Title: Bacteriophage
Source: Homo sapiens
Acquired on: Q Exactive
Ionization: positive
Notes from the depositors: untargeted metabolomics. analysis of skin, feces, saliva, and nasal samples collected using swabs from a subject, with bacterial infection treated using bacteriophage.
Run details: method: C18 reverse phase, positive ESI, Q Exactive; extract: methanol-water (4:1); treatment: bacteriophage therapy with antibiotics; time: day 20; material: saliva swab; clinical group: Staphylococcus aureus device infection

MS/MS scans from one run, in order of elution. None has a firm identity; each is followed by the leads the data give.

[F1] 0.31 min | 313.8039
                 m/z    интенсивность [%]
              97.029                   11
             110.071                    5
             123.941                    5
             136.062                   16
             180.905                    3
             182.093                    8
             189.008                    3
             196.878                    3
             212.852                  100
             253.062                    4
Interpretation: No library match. Formula: undetermined. Small ions: 110.071 C5H8N3+, 97.029 C5H5O2+.

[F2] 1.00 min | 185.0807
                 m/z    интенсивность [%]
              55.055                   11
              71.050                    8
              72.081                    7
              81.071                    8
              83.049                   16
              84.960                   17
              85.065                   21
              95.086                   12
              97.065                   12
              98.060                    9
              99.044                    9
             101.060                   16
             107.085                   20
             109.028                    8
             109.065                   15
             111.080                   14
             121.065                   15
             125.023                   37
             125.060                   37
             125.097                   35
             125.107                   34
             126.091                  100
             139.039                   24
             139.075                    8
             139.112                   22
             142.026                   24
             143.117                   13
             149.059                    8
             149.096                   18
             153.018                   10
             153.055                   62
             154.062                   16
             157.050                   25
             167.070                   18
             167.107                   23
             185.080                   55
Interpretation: Composition C9H13O4+; not identified further. (p = 0.98).
Peak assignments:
m/z 185.080 C9H13O4+ precursor
m/z 167.070 C9H11O3+ loss of H2O
m/z 157.050 C7H9O4+ loss of C2H4
m/z 154.062 C8H10O3+•
m/z 153.055 C8H9O3+ loss of CH4O
m/z 149.059 C9H9O2+ loss of 2 H2O
m/z 142.026 C6H6O4+•
m/z 139.075 C8H11O2+ loss of CH2O2
m/z 139.039 C7H7O3+ loss of C2H6O
m/z 125.060 C7H9O2+ loss of C2H4O2
m/z 125.023 C6H5O3+ loss of C3H8O
m/z 121.065 C8H9O+ loss of CH2O2 + H2O
m/z 111.080 C7H11O+ loss of C2H2O3
m/z 109.065 C7H9O+ loss of C2H4O3
m/z 109.028 C6H5O2+ loss of C3H8O2
m/z 107.085 C8H11+ loss of CH2O4
m/z 101.060 C5H9O2+ loss of C4H4O2
m/z 99.044 C5H7O2+ loss of C4H6O2
m/z 97.065 C6H9O+ loss of C3H4O3
m/z 95.086 C7H11+ loss of C2H2O4
m/z 85.065 C5H9O+ loss of C4H4O3
m/z 83.049 C5H7O+ loss of C4H6O3
m/z 81.071 C6H9+ loss of C3H4O4
m/z 71.050 C4H7O+ loss of C5H6O3
m/z 55.055 C4H7+ loss of C5H6O4

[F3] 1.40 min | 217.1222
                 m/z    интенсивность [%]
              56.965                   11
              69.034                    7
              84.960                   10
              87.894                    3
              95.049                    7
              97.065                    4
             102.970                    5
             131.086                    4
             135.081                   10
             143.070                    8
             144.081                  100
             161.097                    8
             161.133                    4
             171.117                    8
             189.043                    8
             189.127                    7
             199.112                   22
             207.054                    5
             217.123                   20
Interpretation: Composition C14H17O2+; not identified further. Much of the strong signal is not assigned to this ion.

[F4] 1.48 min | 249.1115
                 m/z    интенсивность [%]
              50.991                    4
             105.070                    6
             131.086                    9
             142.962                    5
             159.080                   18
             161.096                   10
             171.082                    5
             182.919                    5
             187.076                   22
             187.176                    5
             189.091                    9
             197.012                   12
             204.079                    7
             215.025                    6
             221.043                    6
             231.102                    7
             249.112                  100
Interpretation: Best ion formula, uncertain: C14H17O4+. (p = 0.77).
Peak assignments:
m/z 249.112 C14H17O4+ precursor
m/z 231.102 C14H15O3+ loss of H2O
m/z 204.079 C12H12O3+•
m/z 189.091 C12H13O2+ loss of C2H4O2
m/z 187.076 C12H11O2+ loss of C2H6O2
m/z 161.096 C11H13O+ loss of C3H4O3
m/z 159.080 C11H11O+ loss of C3H6O3
m/z 131.086 C10H11+ loss of C4H6O4
m/z 105.070 C8H9+ loss of C6H8O4

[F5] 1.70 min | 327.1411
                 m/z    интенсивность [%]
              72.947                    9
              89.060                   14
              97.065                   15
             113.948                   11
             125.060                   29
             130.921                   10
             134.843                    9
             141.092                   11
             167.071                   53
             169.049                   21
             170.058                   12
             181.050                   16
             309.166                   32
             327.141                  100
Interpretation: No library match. Formula: undetermined. Small ions: 125.060 C7H9O2+, 97.065 C6H9O+, 89.060 C4H9O2+.

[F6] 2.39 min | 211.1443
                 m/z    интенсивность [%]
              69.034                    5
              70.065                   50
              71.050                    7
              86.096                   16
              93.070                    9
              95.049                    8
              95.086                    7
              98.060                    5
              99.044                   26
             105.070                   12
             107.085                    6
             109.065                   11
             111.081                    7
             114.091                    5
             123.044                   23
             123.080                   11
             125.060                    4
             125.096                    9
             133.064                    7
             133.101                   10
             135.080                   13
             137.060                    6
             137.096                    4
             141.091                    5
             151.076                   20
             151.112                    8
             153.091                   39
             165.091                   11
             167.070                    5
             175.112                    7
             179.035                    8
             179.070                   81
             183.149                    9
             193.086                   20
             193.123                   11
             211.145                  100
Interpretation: Best ion formula, uncertain: C11H19N2O2+. (p = 0.71).
Peak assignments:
m/z 211.145 C11H19N2O2+ precursor
m/z 183.149 C10H19N2O+ loss of CO
m/z 165.091 C10H13O2+ loss of CH6N2
m/z 153.091 C9H13O2+ loss of C2H6N2
m/z 151.112 C10H15O+ loss of CH4N2O
m/z 151.076 C9H11O2+ loss of C2H8N2
m/z 141.091 C8H13O2+ loss of C3H6N2
m/z 137.096 C9H13O+ loss of C2H6N2O
m/z 137.060 C8H9O2+ loss of C3H10N2
m/z 135.080 C9H11O+ loss of C2H8N2O
m/z 133.101 C10H13+ loss of CH6N2O2
m/z 133.064 C9H9O+ loss of C2H10N2O
m/z 125.096 C8H13O+ loss of C3H6N2O
m/z 125.060 C7H9O2+ loss of C4H10N2
m/z 123.080 C8H11O+ loss of C3H8N2O
m/z 123.044 C7H7O2+ loss of C4H12N2
m/z 114.091 C6H12NO+ loss of C5H7NO
m/z 111.081 C7H11O+ loss of C4H8N2O
m/z 109.065 C7H9O+ loss of C4H10N2O
m/z 107.085 C8H11+ loss of C3H8N2O2
m/z 105.070 C8H9+ loss of C3H10N2O2
m/z 99.044 C5H7O2+ loss of C6H12N2
m/z 98.060 C5H8NO+ loss of C6H11NO
m/z 95.086 C7H11+ loss of C4H8N2O2
m/z 95.049 C6H7O+ loss of C5H12N2O
m/z 93.070 C7H9+ loss of C4H10N2O2
m/z 86.096 C5H12N+ loss of C6H7NO2
m/z 71.050 C4H7O+ loss of C7H12N2O
m/z 70.065 C4H8N+ loss of C7H11NO2
m/z 69.034 C4H5O+ loss of C7H14N2O
Structure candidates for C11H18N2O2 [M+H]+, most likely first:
10% Cyclo(proline-leucine), CC(C)CC1NC(=O)C2CCCN2C1=O
90% not listed

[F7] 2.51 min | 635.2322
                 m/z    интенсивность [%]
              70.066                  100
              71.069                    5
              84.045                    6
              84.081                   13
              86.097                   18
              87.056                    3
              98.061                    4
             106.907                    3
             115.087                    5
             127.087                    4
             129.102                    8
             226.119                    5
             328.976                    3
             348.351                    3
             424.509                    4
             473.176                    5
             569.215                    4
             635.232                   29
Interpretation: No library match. Formula: undetermined. Small ions: 129.102 C6H13N2O+, 86.097 C5H12N+, 84.081 C5H10N+, 84.045 C4H6NO+, 70.066 C4H8N+.

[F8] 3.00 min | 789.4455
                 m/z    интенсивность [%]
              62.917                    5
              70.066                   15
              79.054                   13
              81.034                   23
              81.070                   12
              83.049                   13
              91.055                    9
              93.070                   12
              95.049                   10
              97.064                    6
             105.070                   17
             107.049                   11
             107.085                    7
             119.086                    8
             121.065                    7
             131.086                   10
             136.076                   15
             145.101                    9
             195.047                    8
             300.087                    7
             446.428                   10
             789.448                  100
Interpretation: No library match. Formula: undetermined. Small ions: 136.076 C8H10NO+, 131.086 C10H11+, 121.065 C8H9O+, 119.086 C9H11+, 107.085 C8H11+, 107.049 C7H7O+, 105.070 C8H9+, 95.049 C6H7O+, 93.070 C7H9+, 91.055 C7H7+, 83.049 C5H7O+, 81.070 C6H9+, 81.034 C5H5O+, 79.054 C6H7+, 70.066 C4H8N+.

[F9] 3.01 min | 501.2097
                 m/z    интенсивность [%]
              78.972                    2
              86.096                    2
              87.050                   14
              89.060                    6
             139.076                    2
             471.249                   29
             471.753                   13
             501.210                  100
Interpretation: Best ion formula, uncertain: C25H34NaO9+. This ion alone may not settle the call.

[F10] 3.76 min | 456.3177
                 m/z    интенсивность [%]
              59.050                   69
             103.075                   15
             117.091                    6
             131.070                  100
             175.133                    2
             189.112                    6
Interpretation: Likely formula C21H42O9 ([M+NH4]+, ion C21H46NO9+). This scan alone may not settle the call. (p = 0.79).
Peak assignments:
m/z 189.112 C9H17O4+
m/z 131.070 C6H11O3+
m/z 117.091 C6H13O2+
m/z 103.075 C5H11O2+
m/z 59.050 C3H7O+
Structure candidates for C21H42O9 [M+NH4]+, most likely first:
11% CC(O)COC(C)COC(C)COC(C)COC(C)COC(C)COC(C)C(=O)O (in silico)
3% CC(O)COC(C)COC(C)COC(C)COC(C)COC(C)COCCC(=O)O
86% not listed

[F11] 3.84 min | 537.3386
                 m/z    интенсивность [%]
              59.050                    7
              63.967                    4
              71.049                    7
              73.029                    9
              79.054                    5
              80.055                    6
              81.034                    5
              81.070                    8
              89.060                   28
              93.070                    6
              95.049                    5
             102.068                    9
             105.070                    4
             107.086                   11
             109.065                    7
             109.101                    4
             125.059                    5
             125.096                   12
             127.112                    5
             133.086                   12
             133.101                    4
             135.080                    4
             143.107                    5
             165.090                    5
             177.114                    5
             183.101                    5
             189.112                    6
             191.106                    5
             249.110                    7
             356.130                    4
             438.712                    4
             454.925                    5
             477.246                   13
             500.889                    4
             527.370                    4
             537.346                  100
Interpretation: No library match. Formula: undetermined. Small ions: 143.107 C8H15O2+, 135.080 C9H11O+, 133.101 C10H13+, 133.086 C6H13O3+, 127.112 C8H15O+, 125.096 C8H13O+, 109.101 C8H13+, 109.065 C7H9O+, 107.086 C8H11+, 105.070 C8H9+, 95.049 C6H7O+, 93.070 C7H9+, 89.060 C4H9O2+, 81.070 C6H9+, 81.034 C5H5O+, 79.054 C6H7+, 73.029 C3H5O2+, 71.049 C4H7O+, 59.050 C3H7O+.

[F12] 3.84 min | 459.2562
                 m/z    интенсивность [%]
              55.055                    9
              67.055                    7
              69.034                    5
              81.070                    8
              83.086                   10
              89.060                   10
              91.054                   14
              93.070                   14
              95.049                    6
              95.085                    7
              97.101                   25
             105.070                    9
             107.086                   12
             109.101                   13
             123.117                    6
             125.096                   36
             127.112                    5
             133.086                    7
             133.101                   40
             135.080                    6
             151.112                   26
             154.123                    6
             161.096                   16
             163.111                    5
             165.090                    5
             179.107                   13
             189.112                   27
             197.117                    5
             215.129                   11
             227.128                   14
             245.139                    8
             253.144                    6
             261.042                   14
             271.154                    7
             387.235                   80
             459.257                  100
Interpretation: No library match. Tentative formulas, best first: C27H39O4S+, score 0.70; C21H40NaO9+, score 0.14. Assuming C27H39O4S+: peaks explained: 387.235 C24H35O2S+, 253.144 C14H21O4+, 227.128 C12H19O4+, 215.129 C11H19O4+, 197.117 C11H17O3+, 189.112 C9H17O4+, 179.107 C11H15O2+, 165.090 C10H13O2+, 163.111 C11H15O+, 161.096 C11H13O+, 151.112 C10H15O+, 135.080 C9H11O+, 133.101 C10H13+, 127.112 C8H15O+, 125.096 C8H13O+, 123.117 C9H15+, 109.101 C8H13+, 107.086 C8H11+, 105.070 C8H9+, 97.101 C7H13+, 95.085 C7H11+, 95.049 C6H7O+, 93.070 C7H9+, 91.054 C7H7+, 83.086 C6H11+, 81.070 C6H9+, 69.034 C4H5O+, 67.055 C5H7+, 55.055 C4H7+.

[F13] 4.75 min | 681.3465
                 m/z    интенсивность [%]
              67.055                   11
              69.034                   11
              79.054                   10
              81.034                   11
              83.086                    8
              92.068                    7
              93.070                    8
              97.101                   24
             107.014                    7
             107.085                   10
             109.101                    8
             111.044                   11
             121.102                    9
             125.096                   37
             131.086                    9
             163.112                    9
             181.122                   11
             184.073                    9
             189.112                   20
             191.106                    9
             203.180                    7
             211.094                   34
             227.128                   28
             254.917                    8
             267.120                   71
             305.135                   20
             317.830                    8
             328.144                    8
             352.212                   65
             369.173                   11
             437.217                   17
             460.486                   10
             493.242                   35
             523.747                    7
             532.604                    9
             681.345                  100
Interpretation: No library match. Formula: undetermined. Small ions: 163.112 C11H15O+, 131.086 C10H11+, 125.096 C8H13O+, 121.102 C9H13+, 111.044 C6H7O2+, 109.101 C8H13+, 107.085 C8H11+, 97.101 C7H13+, 93.070 C7H9+, 83.086 C6H11+, 81.034 C5H5O+, 79.054 C6H7+, 69.034 C4H5O+, 67.055 C5H7+.

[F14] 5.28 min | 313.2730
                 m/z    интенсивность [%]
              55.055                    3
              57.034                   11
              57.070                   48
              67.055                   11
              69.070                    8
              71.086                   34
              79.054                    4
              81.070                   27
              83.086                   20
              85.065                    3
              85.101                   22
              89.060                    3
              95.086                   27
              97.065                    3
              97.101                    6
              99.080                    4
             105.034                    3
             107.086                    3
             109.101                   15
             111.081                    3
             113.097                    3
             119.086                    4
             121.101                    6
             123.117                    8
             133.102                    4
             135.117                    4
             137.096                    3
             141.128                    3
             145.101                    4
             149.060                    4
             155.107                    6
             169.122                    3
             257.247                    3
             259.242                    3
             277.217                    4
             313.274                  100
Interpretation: Probably MG 16:0, C19H38O4, as [M+H-H2O]+. (p = 0.89).
Peak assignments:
m/z 313.274 C19H37O3+ precursor
m/z 259.242 C19H31+ loss of 3 H2O
m/z 257.247 C16H33O2+ loss of C3H4O
m/z 169.122 C10H17O2+ loss of C9H20O
m/z 155.107 C9H15O2+ loss of C10H22O
m/z 145.101 C11H13+ loss of C8H24O3
m/z 141.128 C9H17O+ loss of C10H20O2
m/z 137.096 C9H13O+ loss of C10H24O2
m/z 135.117 C10H15+ loss of C9H22O3
m/z 133.102 C10H13+ loss of C9H24O3
m/z 123.117 C9H15+ loss of C10H22O3
m/z 121.101 C9H13+ loss of C10H24O3
m/z 119.086 C9H11+ loss of C10H26O3
m/z 113.097 C7H13O+
m/z 111.081 C7H11O+
m/z 109.101 C8H13+
m/z 107.086 C8H11+
m/z 99.080 C6H11O+
m/z 97.101 C7H13+
m/z 97.065 C6H9O+
m/z 95.086 C7H11+
m/z 85.101 C6H13+
m/z 85.065 C5H9O+
m/z 83.086 C6H11+
m/z 81.070 C6H9+
m/z 79.054 C6H7+
m/z 71.086 C5H11+
m/z 69.070 C5H9+
m/z 67.055 C5H7+
m/z 57.070 C4H9+
m/z 57.034 C3H5O+
m/z 55.055 C4H7+

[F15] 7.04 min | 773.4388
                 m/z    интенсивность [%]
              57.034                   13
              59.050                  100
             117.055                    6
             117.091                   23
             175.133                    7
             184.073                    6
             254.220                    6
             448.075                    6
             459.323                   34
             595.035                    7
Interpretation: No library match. Formula: undetermined. Small ions: 117.091 C6H13O2+, 117.055 C5H9O3+, 59.050 C3H7O+, 57.034 C3H5O+.
